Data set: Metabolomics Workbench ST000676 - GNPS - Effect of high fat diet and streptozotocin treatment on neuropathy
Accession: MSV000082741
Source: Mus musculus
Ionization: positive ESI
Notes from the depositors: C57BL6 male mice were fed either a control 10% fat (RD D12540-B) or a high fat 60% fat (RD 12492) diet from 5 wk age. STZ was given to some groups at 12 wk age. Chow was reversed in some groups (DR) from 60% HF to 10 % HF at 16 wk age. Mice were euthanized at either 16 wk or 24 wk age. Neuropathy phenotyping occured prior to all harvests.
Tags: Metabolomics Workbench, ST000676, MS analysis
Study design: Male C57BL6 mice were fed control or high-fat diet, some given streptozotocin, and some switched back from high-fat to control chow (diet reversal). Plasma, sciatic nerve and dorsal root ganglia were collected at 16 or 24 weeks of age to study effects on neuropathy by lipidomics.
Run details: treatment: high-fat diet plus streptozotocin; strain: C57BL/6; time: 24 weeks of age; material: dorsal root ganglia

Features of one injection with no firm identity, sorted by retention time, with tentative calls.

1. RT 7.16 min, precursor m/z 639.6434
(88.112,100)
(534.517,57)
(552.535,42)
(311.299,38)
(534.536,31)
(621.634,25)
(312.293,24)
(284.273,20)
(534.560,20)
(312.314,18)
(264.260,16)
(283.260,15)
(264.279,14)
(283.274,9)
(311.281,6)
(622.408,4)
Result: Losses from the precursor: H2O to 621.634. By mass alone: 88.112 C5H14N+. No confident formula. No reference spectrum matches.

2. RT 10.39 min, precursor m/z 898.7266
(601.519,100) [C39H69O4+]
(599.505,87) [C39H67O4+]
(577.519,85) [C37H69O4+]
(881.762,54)
(625.517,34) [C36H74KO5+]
(551.501,19) [C35H67O4+]
(603.532,19) [C39H71O4+]
(287.238,7) [C20H31O+]
(313.274,7) [C19H37O3+]
(575.501,6) [C37H67O4+]
(597.484,6) [C34H70KO5+]
(339.291,5) [C21H39O3+]
(863.742,5)
(203.179,4) [C15H23+]
(627.534,4)
(269.227,4)
Result: Ion formula probably C54H101KNO6+. This ion alone may not settle the call.

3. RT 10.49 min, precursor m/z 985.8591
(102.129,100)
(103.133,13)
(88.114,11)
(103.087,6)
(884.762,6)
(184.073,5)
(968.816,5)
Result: By mass alone: 103.087 C4H11N2O+, 102.129 C6H16N+. No confident formula. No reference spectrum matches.

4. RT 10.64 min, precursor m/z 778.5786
(778.578,100) [precursor]
(116.144,14) [C7H18N+]
(389.306,13) [C25H41O3+]
(387.290,10) [C25H39O3+]
(743.622,6)
(392.291,5) [C20H43NO4P+]
(390.274,4)
(637.560,2)
(386.278,2)
(473.332,2)
(761.625,1)
(761.774,1)
(691.767,1)
(605.547,1)
(221.049,1)
(663.616,1)
(385.265,1)
(691.744,1)
(760.553,1)
(361.277,1)
(294.318,1) [C20H40N+]
(415.321,1)
(393.298,1)
(725.610,1)
Result: Ion formula probably C45H81NO7P+.
